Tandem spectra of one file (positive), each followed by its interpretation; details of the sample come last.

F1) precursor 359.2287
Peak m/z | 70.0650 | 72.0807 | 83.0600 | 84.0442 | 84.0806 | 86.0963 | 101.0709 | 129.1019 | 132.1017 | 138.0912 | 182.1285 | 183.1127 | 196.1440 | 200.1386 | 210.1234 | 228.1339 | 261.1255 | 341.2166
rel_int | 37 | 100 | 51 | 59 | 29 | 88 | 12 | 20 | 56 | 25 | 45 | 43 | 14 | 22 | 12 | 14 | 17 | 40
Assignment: Tentatively Gln-Val-Leu, CC(C)CC(NC(=O)C(NC(=O)C(N)CCC(N)=O)C(C)C)C(=O)O or a related isomer (C16H30N4O5, [M+H]+). RT = 221 s.
Ranked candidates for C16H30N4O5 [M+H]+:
  Gln-Val-Leu, CC(C)CC(NC(=O)C(NC(=O)C(N)CCC(N)=O)C(C)C)C(=O)O, p=26%
  Gln-Val-Ile, CCC(C)C(NC(=O)C(NC(=O)C(N)CCC(N)=O)C(C)C)C(=O)O, p=7%
  other, p=67%
Peak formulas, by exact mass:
  341.2166 C16H29N4O4+ (loss of H2O)
  228.1339 C10H18N3O3+
  210.1234 C10H16N3O2+
  200.1386 C9H18N3O2+
  196.1440 C10H18N3O+
  183.1127 C9H15N2O2+
  182.1285 C9H16N3O+
  138.0912 C8H12NO+
  132.1017 C6H14NO2+
  129.1019 C6H13N2O+
  101.0709 C4H9N2O+
  86.0963 C5H12N+
  84.0806 C5H10N+
  84.0442 C4H6NO+
  83.0600 C4H7N2+
  72.0807 C4H10N+
  70.0650 C4H8N+

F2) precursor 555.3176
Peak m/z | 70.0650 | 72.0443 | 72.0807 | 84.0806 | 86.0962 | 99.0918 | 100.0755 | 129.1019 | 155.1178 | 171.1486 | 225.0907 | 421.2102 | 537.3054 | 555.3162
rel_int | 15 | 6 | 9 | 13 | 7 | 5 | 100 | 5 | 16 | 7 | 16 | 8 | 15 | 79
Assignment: Fragments with one fitting formula: 171.1486 C9H19N2O+, 155.1178 C8H15N2O+, 129.1019 C6H13N2O+, 100.0755 C5H10NO+, 99.0918 C5H11N2+, 86.0962 C5H12N+, 84.0806 C5H10N+, 72.0807 C4H10N+, 72.0443 C3H6NO+, 70.0650 C4H8N+. Candidate ion formulas, none certain: C30H43N4O6+ (95% of fragment height). RT = 222 s

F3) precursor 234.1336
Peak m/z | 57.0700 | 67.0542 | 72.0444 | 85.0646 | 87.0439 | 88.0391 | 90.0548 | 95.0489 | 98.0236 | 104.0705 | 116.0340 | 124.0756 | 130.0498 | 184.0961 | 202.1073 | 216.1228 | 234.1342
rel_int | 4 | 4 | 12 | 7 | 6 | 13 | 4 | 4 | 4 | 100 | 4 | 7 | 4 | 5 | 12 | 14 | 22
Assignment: Tentatively Methyl pantothenate, COC(=O)CCNC(=O)C(O)C(C)(C)CO (C10H19NO5, [M+H]+). Likely class: Carboxylic acids and derivatives. RT = 223 s.
Ranked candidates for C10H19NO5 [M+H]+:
  Methyl pantothenate, COC(=O)CCNC(=O)C(O)C(C)(C)CO, p=65%
  other, p=35%
Peak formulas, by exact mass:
  234.1342 precursor
  216.1228 C10H18NO4+ (loss of H2O)
  202.1073 C9H16NO4+ (loss of CH4O)
  184.0961 C9H14NO3+ (loss of CH6O2)
  130.0498 C5H8NO3+
  124.0756 C7H10NO+
  116.0340 C4H6NO3+
  104.0705 C4H10NO2+
  98.0236 C4H4NO2+
  95.0489 C6H7O+
  90.0548 C3H8NO2+
  88.0391 C3H6NO2+
  87.0439 C4H7O2+
  85.0646 C5H9O+
  72.0444 C3H6NO+
  67.0542 C5H7+
  57.0700 C4H9+

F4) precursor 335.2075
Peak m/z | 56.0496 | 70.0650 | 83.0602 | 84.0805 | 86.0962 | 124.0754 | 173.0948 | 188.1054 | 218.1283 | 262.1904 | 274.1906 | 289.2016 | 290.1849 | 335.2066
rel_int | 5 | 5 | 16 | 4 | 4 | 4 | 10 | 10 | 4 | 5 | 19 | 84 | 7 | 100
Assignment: Precursor loses CH2O2 to 289.2016. Candidate ion formulas, none certain: C17H27N4O3+ (100% of fragment height). Top candidate: [M+H]+ of C17H26N4O3. Under C17H27N4O3+: assigned ions: 290.1849 C16H24N3O2+, 289.2016 C16H25N4O+, 274.1906 C16H24N3O+, 262.1904 C15H24N3O+, 218.1283 C12H16N3O+, 124.0754 C7H10NO+, 86.0962 C5H12N+, 84.0805 C5H10N+, 83.0602 C4H7N2+, 70.0650 C4H8N+, 56.0496 C3H6N+. RT = 223 s

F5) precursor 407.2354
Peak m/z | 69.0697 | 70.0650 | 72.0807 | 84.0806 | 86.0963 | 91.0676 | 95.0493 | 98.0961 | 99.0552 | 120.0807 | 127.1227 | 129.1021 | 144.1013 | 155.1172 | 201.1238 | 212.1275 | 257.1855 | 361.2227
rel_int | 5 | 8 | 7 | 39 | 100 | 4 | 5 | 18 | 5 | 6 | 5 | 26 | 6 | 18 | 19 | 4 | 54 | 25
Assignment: Candidate ion formulas, none certain: C22H35N2O3S+ (82% of fragment height). Top candidate: [M+H]+ of C22H34N2O3S. Under C22H35N2O3S+: fragment formulas: 257.1855 C13H25N2O3+, 212.1275 C11H18NO3+, 201.1238 C9H17N2O3+, 155.1172 C8H15N2O+, 144.1013 C7H14NO2+, 129.1021 C6H13N2O+, 127.1227 C7H15N2+, 120.0807 C8H10N+, 99.0552 C4H7N2O+, 98.0961 C6H12N+, 95.0493 C6H7O+, 86.0963 C5H12N+, 84.0806 C5H10N+, 72.0807 C4H10N+, 70.0650 C4H8N+, 69.0697 C5H9+. RT = 224 s

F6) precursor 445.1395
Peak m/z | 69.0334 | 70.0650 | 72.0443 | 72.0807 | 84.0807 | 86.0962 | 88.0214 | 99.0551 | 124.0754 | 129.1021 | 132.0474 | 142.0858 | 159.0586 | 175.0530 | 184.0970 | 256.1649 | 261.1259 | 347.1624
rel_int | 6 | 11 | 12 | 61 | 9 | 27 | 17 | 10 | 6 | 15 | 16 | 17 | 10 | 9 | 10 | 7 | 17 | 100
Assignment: C15H30N2O9PS+; most likely C15H29N2O9PS as [M+H]+. No structure assigned. RT = 225 s.
Ranked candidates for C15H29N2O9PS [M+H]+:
  CC(O)CC(=O)SCCNC(=O)CCNC(=O)C(O)C(C)(C)COP(=O)(O)O (in silico), p=12%
  other, p=88%
Peak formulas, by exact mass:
  347.1624 C15H27N2O5S+ (loss of H3PO4)
  261.1259 C11H21N2O3S+
  184.0970 C9H14NO3+
  159.0586 C6H11N2OS+
  142.0858 C7H12NO2+
  132.0474 C5H10NOS+
  129.1021 C6H13N2O+
  124.0754 C7H10NO+
  99.0551 C4H7N2O+
  88.0214 C3H6NS+
  86.0962 C5H12N+
  84.0807 C5H10N+
  72.0807 C4H10N+
  72.0443 C3H6NO+
  70.0650 C4H8N+
  69.0334 C4H5O+

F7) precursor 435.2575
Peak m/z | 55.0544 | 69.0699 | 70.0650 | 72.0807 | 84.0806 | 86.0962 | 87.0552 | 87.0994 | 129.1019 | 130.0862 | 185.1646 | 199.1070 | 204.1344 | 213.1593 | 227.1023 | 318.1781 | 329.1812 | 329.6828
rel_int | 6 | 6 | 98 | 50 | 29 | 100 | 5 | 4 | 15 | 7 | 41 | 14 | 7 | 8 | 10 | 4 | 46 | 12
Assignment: Tentative composition C22H35N4O5+. The call may need more than this one scan. RT = 227 s.
Peak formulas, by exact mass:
  329.1812 C14H25N4O5+
  227.1023 C10H15N2O4+
  213.1593 C11H21N2O2+
  204.1344 C8H18N3O3+
  199.1070 C9H15N2O3+
  185.1646 C10H21N2O+
  130.0862 C6H12NO2+
  129.1019 C6H13N2O+
  87.0552 C3H7N2O+
  86.0962 C5H12N+
  84.0806 C5H10N+
  72.0807 C4H10N+
  70.0650 C4H8N+
  69.0699 C5H9+
  55.0544 C4H7+

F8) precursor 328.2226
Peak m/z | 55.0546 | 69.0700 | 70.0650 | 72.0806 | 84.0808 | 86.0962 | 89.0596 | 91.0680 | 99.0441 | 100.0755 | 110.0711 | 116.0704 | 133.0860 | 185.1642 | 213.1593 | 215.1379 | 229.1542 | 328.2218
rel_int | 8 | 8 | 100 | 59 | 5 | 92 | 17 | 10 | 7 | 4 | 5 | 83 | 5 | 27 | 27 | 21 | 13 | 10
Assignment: Tentatively Leu-Val-Pro, CC(C)CC(N)C(=O)NC(C(=O)N1CCCC1C(=O)O)C(C)C or a related isomer (C16H29N3O4, [M+H]+). RT = 228 s.
Ranked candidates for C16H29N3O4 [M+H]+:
  Ile-Val-Pro, CCC(C)C(N)C(=O)NC(C(=O)N1CCCC1C(=O)O)C(C)C, p=14%
  Leu-Val-Pro, CC(C)CC(N)C(=O)NC(C(=O)N1CCCC1C(=O)O)C(C)C, p=6%
  Val-Ile-Pro, CCC(C)C(NC(=O)C(N)C(C)C)C(=O)N1CCCC1C(=O)O, p=6%
  other, p=74%
Peak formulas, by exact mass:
  328.2218 precursor
  229.1542 C11H21N2O3+ (loss of C5H9NO)
  215.1379 C10H19N2O3+
  213.1593 C11H21N2O2+
  185.1642 C10H21N2O+
  116.0704 C5H10NO2+
  110.0711 C5H8N3+
  100.0755 C5H10NO+
  99.0441 C5H7O2+
  86.0962 C5H12N+
  84.0808 C5H10N+
  72.0806 C4H10N+
  70.0650 C4H8N+
  69.0700 C5H9+
  55.0546 C4H7+

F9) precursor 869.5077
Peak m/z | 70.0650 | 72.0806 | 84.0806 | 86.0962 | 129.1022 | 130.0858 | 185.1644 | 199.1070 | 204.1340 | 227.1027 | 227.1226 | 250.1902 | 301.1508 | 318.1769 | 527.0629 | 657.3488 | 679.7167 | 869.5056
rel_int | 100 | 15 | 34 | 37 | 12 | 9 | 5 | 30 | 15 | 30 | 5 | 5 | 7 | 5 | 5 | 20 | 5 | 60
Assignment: C39H69N10O12+; most likely C39H68N10O12 as [M+H]+. No structure assigned. RT = 228 s.
Peak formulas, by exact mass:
  869.5056 precursor
  250.1902 C14H24N3O+
  227.1226 C7H19N2O6+
  204.1340 C8H18N3O3+
  199.1070 C9H15N2O3+
  185.1644 C10H21N2O+
  130.0858 C6H12NO2+
  129.1022 C6H13N2O+
  86.0962 C5H12N+
  84.0806 C5H10N+
  72.0806 C4H10N+
  70.0650 C4H8N+

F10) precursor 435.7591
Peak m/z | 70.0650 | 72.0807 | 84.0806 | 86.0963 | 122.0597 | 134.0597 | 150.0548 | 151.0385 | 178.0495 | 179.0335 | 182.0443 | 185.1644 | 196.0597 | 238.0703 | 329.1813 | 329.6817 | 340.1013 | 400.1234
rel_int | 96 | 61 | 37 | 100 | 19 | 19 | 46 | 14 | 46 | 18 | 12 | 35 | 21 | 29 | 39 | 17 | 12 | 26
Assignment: Fragments with one fitting formula: 122.0597 C7H8NO+, 86.0963 C5H12N+, 84.0806 C5H10N+, 72.0807 C4H10N+, 70.0650 C4H8N+. Commonly read as 86.0963 (leucine or isoleucine immonium), 84.0806 (lysine or pipecolate immonium), 70.0650 (proline immonium), though other structures fit. RT = 229 s

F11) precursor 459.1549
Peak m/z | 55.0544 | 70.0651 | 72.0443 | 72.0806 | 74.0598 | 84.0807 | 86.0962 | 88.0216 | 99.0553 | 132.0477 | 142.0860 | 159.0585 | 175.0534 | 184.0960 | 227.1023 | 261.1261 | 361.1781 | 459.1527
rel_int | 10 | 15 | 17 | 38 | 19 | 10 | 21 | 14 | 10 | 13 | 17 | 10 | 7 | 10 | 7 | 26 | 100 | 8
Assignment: Tentative composition C16H32N2O9PS+. RT = 231 s.
Peak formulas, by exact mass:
  459.1527 precursor
  361.1781 C16H29N2O5S+ (loss of H3PO4)
  261.1261 C11H21N2O3S+
  184.0960 C9H14NO3+
  159.0585 C6H11N2OS+
  142.0860 C7H12NO2+
  132.0477 C5H10NOS+
  99.0553 C4H7N2O+
  88.0216 C3H6NS+
  86.0962 C5H12N+
  84.0807 C5H10N+
  74.0598 C3H8NO+
  72.0806 C4H10N+
  72.0443 C3H6NO+
  70.0651 C4H8N+
  55.0544 C4H7+

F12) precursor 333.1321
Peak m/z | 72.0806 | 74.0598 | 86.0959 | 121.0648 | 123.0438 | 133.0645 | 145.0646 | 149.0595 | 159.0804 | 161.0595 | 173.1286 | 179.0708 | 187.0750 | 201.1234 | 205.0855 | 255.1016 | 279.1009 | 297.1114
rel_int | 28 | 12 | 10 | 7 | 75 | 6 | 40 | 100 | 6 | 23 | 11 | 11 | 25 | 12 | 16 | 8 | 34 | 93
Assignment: Tentative composition C18H21O6+. This scan alone may not settle the call. RT = 232 s.
Peak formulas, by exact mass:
  297.1114 C18H17O4+ (loss of 2 H2O)
  279.1009 C18H15O3+ (loss of 3 H2O)
  255.1016 C16H15O3+ (loss of C2H6O3)
  205.0855 C12H13O3+
  187.0750 C12H11O2+
  179.0708 C10H11O3+
  161.0595 C10H9O2+
  159.0804 C11H11O+
  149.0595 C9H9O2+
  145.0646 C10H9O+
  133.0645 C9H9O+
  123.0438 C7H7O2+
  121.0648 C8H9O+

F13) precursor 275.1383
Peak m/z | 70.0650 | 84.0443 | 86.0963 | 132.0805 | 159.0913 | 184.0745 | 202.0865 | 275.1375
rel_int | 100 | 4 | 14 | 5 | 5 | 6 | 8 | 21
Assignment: C15H19N2O3+; most likely C15H18N2O3 as [M+H]+. No structure assigned. Likely class: Carboxylic acids and derivatives. RT = 234 s.
Peak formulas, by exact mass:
  275.1375 precursor
  202.0865 C12H12NO2+ (loss of C3H7NO)
  184.0745 C12H10NO+ (loss of C3H9NO2)
  159.0913 C10H11N2+
  132.0805 C9H10N+
  86.0963 C5H12N+
  84.0443 C4H6NO+
  70.0650 C4H8N+

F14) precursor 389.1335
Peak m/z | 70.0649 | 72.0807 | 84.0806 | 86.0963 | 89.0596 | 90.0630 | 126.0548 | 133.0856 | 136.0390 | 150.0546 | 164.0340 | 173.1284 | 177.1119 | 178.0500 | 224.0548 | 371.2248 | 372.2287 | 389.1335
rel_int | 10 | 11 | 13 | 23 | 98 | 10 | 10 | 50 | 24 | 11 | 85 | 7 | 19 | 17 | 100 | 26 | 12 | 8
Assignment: C19H21N2O7+; most likely C19H20N2O7 as [M+H]+. No structure assigned. RT = 235 s.
Peak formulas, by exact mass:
  389.1335 precursor
  224.0548 C10H10NO5+
  178.0500 C9H8NO3+
  164.0340 C8H6NO3+
  150.0546 C8H8NO2+
  136.0390 C7H6NO2+
  133.0856 C6H13O3+
  126.0548 C6H8NO2+
  89.0596 C4H9O2+
  86.0963 C5H12N+
  84.0806 C5H10N+
  72.0807 C4H10N+
  70.0649 C4H8N+

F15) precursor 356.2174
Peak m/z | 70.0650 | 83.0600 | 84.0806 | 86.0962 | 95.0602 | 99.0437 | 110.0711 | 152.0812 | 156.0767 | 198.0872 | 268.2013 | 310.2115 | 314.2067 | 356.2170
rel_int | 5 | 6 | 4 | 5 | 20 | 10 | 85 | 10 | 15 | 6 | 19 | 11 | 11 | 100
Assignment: Likely N(alpha)-acetyl-N(tele)-(1,4-dihydroxynonan-3-yl)-histidine, CCCCCC(O)C(CCO)n1cnc(CC(NC(C)=O)C(=O)O)c1 (C17H29N3O5, [M+H]+). RT = 235 s.
Ranked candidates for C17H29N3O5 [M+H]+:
  N(alpha)-acetyl-N(tele)-(1,4-dihydroxynonan-3-yl)-histidine, CCCCCC(O)C(CCO)n1cnc(CC(NC(C)=O)C(=O)O)c1, p=77%
  other, p=23%
Peak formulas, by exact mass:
  356.2170 precursor
  314.2067 C15H28N3O4+ (loss of C2H2O)
  310.2115 C16H28N3O3+ (loss of CH2O2)
  268.2013 C14H26N3O2+ (loss of C3H4O3)
  198.0872 C8H12N3O3+
  156.0767 C6H10N3O2+
  152.0812 C7H10N3O+
  110.0711 C5H8N3+ histidine immonium
  99.0437 C5H7O2+
  95.0602 C5H7N2+
  86.0962 C5H12N+
  84.0806 C5H10N+
  83.0600 C4H7N2+
  70.0650 C4H8N+

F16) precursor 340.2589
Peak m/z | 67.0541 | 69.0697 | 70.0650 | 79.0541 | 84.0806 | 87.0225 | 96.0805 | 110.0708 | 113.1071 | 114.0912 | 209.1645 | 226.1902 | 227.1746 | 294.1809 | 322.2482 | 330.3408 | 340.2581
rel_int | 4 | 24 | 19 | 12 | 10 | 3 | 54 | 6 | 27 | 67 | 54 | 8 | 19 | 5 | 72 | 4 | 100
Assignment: Likely O=C1CCCCCNC(=O)CCCCCNC(=O)CCCCCN1 (C18H33N3O3, [M+H]+). Likely class: Lactams. RT = 235 s.
Ranked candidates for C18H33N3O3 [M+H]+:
  O=C1CCCCCNC(=O)CCCCCNC(=O)CCCCCN1, p=74%
  other, p=26%
Peak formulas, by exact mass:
  340.2581 precursor
  322.2482 C18H32N3O2+ (loss of H2O)
  227.1746 C12H23N2O2+
  226.1902 C12H24N3O+
  209.1645 C12H21N2O+
  114.0912 C6H12NO+
  113.1071 C6H13N2+
  110.0708 C5H8N3+
  96.0805 C6H10N+
  84.0806 C5H10N+
  79.0541 C6H7+
  70.0650 C4H8N+
  69.0697 C5H9+
  67.0541 C5H7+

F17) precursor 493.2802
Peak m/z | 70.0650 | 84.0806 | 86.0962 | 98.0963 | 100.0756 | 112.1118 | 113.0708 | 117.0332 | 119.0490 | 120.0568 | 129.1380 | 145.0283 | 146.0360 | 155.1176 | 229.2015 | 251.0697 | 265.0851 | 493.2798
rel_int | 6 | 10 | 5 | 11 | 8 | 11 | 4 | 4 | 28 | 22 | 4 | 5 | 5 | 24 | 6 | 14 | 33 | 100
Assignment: C28H37N4O4+; most likely C28H36N4O4 as [M+H]+. No structure assigned. RT = 237 s.
Ranked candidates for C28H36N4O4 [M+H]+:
  O=C1C2c3cc(ccc3OC2c2ccc(O)cc2)C2CC(O)=NCCCN1CCCCNCCCN2, p=24%
  O=C1CC2NCCCNCCCCN(CCCN1)C(=O)C=Cc1ccc(O)c(c1)Oc1ccc2cc1, p=20%
  O=C1CC2NCCCNCCCCN(CCCN1)C(=O)C1c3c(cccc32)OC1c1ccc(O)cc1, p=6%
  O=C1CC2NCCCCNCCCN(CCCN1)C(=O)C1c3cc2ccc3OC1c1ccc(O)cc1, p=3%
  other, p=47%
Peak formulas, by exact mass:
  493.2798 precursor
  265.0851 C17H13O3+
  251.0697 C16H11O3+
  229.2015 C11H25N4O+
  155.1176 C8H15N2O+
  146.0360 C9H6O2+•
  145.0283 C9H5O2+
  129.1380 C7H17N2+
  120.0568 C8H8O+•
  119.0490 C8H7O+
  117.0332 C8H5O+
  113.0708 C5H9N2O+
  112.1118 C7H14N+
  100.0756 C5H10NO+
  98.0963 C6H12N+
  86.0962 C5H12N+
  84.0806 C5H10N+
  70.0650 C4H8N+

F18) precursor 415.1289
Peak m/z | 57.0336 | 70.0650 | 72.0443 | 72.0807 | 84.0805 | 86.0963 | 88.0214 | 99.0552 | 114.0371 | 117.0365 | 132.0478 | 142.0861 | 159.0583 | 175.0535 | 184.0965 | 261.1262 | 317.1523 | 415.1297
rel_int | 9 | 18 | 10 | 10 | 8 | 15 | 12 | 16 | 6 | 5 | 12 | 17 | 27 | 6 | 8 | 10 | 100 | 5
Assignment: Likely CCC(=O)SCCNC(=O)CCNC(=O)C(O)C(C)(C)COP(=O)(O)O (C14H27N2O8PS, [M+H]+). RT = 237 s.
Ranked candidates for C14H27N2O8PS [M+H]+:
  CCC(=O)SCCNC(=O)CCNC(=O)C(O)C(C)(C)COP(=O)(O)O, p=77%
  other, p=23%
Peak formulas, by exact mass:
  415.1297 precursor
  317.1523 C14H25N2O4S+ (loss of H3PO4)
  261.1262 C11H21N2O3S+
  184.0965 C9H14NO3+
  159.0583 C6H11N2OS+
  142.0861 C7H12NO2+
  132.0478 C5H10NOS+
  117.0365 C5H9OS+
  114.0371 C5H8NS+
  99.0552 C4H7N2O+
  88.0214 C3H6NS+
  86.0963 C5H12N+
  84.0805 C5H10N+
  72.0807 C4H10N+
  72.0443 C3H6NO+
  70.0650 C4H8N+
  57.0336 C3H5O+

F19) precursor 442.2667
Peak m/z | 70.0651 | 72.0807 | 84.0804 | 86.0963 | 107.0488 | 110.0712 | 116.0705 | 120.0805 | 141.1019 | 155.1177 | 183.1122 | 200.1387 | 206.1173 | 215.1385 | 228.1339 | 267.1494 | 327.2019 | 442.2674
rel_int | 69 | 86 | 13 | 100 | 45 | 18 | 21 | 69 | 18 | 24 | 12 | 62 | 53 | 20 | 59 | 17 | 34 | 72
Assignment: Tentative composition C20H36N5O6+. This ion alone may not settle the call. RT = 237 s.
Peak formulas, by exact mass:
  442.2674 precursor
  327.2019 C15H27N4O4+
  267.1494 C17H19N2O+
  228.1339 C10H18N3O3+
  215.1385 C10H19N2O3+
  206.1173 C12H16NO2+
  200.1387 C9H18N3O2+
  183.1122 C9H15N2O2+
  155.1177 C8H15N2O+
  141.1019 C7H13N2O+
  120.0805 C8H10N+
  116.0705 C5H10NO2+
  110.0712 C5H8N3+
  107.0488 C7H7O+
  86.0963 C5H12N+
  84.0804 C5H10N+
  72.0807 C4H10N+
  70.0651 C4H8N+

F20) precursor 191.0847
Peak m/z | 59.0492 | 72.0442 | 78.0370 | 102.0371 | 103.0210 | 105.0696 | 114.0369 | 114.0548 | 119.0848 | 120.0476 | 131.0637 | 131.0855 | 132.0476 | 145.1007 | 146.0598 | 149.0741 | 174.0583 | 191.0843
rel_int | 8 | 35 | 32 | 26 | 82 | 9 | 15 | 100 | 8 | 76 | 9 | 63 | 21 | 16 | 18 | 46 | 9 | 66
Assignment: C7H15N2O2S+; most likely C7H14N2O2S as [M+H]+. No structure assigned. RT = 239 s.
Ranked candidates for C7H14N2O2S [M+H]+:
  S-[2-(3-aminopropanoylamino)ethyl] ethanethioate, CC(=O)SCCNC(=O)CCN, p=38%
  CC(=O)NCCC(=O)SCCN (in silico), p=4%
  other, p=58%
Peak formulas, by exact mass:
  191.0843 precursor
  174.0583 C7H12NO2S+ (loss of NH3)
  149.0741 C5H13N2OS+ (loss of C2H2O)
  132.0476 C5H10NOS+ (loss of C2H5NO)
  131.0637 C5H11N2S+ (loss of C2H4O2)
  120.0476 C4H10NOS+ (loss of C3H5NO)
  114.0548 C5H8NO2+ (loss of C2H7NS)
  114.0369 C5H8NS+ (loss of C2H7NO2)
  103.0210 C4H7OS+ (loss of C3H8N2O)
  102.0371 C4H8NS+ (loss of C3H7NO2)
  78.0370 C2H8NS+
  72.0442 C3H6NO+
  59.0492 C3H7O+

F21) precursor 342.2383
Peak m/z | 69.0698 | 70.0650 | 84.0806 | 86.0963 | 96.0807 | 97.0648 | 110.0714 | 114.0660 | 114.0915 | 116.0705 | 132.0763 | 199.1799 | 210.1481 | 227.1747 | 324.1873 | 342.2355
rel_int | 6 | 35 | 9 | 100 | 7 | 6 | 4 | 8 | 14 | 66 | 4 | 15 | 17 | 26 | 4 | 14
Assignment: Tentatively Ile-Ile-Pro, CCC(C)C(N)C(=O)NC(C(=O)N1CCCC1C(=O)O)C(C)CC or a related isomer (C17H31N3O4, [M+H]+). Likely class: Carboxylic acids and derivatives. RT = 239 s.
Ranked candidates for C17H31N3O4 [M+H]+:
  Ile-Ile-Pro, CCC(C)C(N)C(=O)NC(C(=O)N1CCCC1C(=O)O)C(C)CC, p=25%
  Ile-Leu-Pro, CCC(C)C(N)C(=O)NC(CC(C)C)C(=O)N1CCCC1C(=O)O, p=8%
  Leu-Ile-Pro, CCC(C)C(NC(=O)C(N)CC(C)C)C(=O)N1CCCC1C(=O)O, p=5%
  Leu-Leu-Pro, CC(C)CC(N)C(=O)NC(CC(C)C)C(=O)N1CCCC1C(=O)O, p=5%
  other, p=57%
Peak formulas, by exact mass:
  342.2355 precursor
  227.1747 C12H23N2O2+
  210.1481 C12H20NO2+
  199.1799 C11H23N2O+
  132.0763 C4H10N3O2+
  116.0705 C5H10NO2+
  114.0915 C6H12NO+
  114.0660 C4H8N3O+
  110.0714 C5H8N3+
  97.0648 C6H9O+
  96.0807 C6H10N+
  86.0963 C5H12N+
  84.0806 C5H10N+
  70.0650 C4H8N+
  69.0698 C5H9+

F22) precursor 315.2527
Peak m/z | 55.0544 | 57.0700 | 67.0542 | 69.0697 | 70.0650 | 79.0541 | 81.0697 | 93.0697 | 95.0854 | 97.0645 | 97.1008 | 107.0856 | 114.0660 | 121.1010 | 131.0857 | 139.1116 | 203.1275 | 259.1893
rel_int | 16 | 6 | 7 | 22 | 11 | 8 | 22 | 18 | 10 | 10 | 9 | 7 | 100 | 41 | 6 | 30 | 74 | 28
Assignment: Precursor loses C4H8 to 259.1893. Fragments with one fitting formula: 139.1116 C9H15O+, 114.0660 C4H8N3O+, 107.0856 C8H11+, 97.1008 C7H13+, 97.0645 C6H9O+, 95.0854 C7H11+, 93.0697 C7H9+, 81.0697 C6H9+, 79.0541 C6H7+, 70.0650 C4H8N+, 69.0697 C5H9+, 67.0542 C5H7+, 57.0700 C4H9+, 55.0544 C4H7+. RT = 240 s

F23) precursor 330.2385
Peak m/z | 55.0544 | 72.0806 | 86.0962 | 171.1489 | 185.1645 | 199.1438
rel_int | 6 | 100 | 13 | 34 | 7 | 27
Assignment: C16H32N3O4+; most likely C16H31N3O4 as [M+H]+. No structure assigned. RT = 240 s.
Ranked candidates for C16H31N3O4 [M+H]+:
  Val-Val-Leu, CC(C)CC(NC(=O)C(NC(=O)C(N)C(C)C)C(C)C)C(=O)O, p=29%
  Val-Val-Ile, CCC(C)C(NC(=O)C(NC(=O)C(N)C(C)C)C(C)C)C(=O)O, p=18%
  other, p=53%
Peak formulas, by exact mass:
  199.1438 C10H19N2O2+
  185.1645 C10H21N2O+
  171.1489 C9H19N2O+
  86.0962 C5H12N+
  72.0806 C4H10N+
  55.0544 C4H7+

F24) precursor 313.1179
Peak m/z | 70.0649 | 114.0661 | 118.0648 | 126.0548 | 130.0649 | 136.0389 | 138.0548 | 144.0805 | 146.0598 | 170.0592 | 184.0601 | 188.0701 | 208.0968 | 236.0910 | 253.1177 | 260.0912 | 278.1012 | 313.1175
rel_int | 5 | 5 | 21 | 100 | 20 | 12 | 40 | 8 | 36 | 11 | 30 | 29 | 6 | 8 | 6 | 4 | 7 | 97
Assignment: Tentatively Calipyridone C, Cc1cc(O)cc(=O)n1C(Cc1c[nH]c2ccccc12)C(=O)O (C17H16N2O4, [M+H]+). RT = 241 s.
Ranked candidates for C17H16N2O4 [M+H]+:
  Calipyridone C, Cc1cc(O)cc(=O)n1C(Cc1c[nH]c2ccccc12)C(=O)O, p=52%
  other, p=48%
Peak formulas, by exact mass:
  313.1175 precursor
  260.0912 C14H14NO4+ (loss of C3H3N)
  236.0910 C12H14NO4+ (loss of C5H3N)
  208.0968 C11H14NO3+
  188.0701 C11H10NO2+
  184.0601 C8H10NO4+
  170.0592 C11H8NO+
  146.0598 C9H8NO+
  144.0805 C10H10N+
  138.0548 C7H8NO2+
  136.0389 C7H6NO2+
  130.0649 C9H8N+
  126.0548 C6H8NO2+
  118.0648 C8H8N+
  70.0649 C4H8N+

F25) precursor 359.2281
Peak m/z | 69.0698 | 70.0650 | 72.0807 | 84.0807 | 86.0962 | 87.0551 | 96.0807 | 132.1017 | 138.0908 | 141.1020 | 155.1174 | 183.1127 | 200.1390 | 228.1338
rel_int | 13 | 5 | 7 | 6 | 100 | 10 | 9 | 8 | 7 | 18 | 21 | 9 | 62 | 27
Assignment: Tentatively Asn-Leu-Ile, CCC(C)C(NC(=O)C(CC(C)C)NC(=O)C(N)CC(N)=O)C(=O)O or a related isomer (C16H30N4O5, [M+H]+). RT = 244 s.
Ranked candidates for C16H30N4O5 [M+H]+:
  Asn-Ile-Ile, CCC(C)C(NC(=O)C(NC(=O)C(N)CC(N)=O)C(C)CC)C(=O)O, p=10%
  Asn-Ile-Leu, CCC(C)C(NC(=O)C(N)CC(N)=O)C(=O)NC(CC(C)C)C(=O)O, p=4%
  Asn-Leu-Ile, CCC(C)C(NC(=O)C(CC(C)C)NC(=O)C(N)CC(N)=O)C(=O)O, p=4%
  other, p=82%
Peak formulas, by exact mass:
  228.1338 C10H18N3O3+
  200.1390 C9H18N3O2+
  183.1127 C9H15N2O2+
  155.1174 C8H15N2O+
  141.1020 C7H13N2O+
  138.0908 C8H12NO+
  132.1017 C6H14NO2+
  96.0807 C6H10N+
  87.0551 C3H7N2O+
  86.0962 C5H12N+
  84.0807 C5H10N+
  72.0807 C4H10N+
  70.0650 C4H8N+
  69.0698 C5H9+

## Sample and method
Source: Mus musculus
MS platform: Q Exactive
Study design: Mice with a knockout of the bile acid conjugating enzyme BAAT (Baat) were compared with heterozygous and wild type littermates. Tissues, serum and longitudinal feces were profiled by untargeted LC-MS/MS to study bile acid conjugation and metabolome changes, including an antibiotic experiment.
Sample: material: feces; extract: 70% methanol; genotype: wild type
Project: BAAT knockout mouse metabolome
